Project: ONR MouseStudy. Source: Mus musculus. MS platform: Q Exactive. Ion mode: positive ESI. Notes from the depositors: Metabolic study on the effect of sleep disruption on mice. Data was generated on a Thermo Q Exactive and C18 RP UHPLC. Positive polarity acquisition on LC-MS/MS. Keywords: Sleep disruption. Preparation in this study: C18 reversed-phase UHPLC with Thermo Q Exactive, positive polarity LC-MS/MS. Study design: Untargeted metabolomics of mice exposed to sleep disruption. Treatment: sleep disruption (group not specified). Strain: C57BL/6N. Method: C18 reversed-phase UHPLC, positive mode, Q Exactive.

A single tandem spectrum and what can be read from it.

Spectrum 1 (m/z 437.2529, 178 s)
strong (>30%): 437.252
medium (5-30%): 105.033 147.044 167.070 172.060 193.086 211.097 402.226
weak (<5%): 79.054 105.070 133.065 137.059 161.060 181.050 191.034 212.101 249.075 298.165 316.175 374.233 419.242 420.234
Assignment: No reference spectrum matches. No formula scored well. Precursor loses H2O to 419.242. By mass alone: 105.070 C8H9+, 79.054 C6H7+.
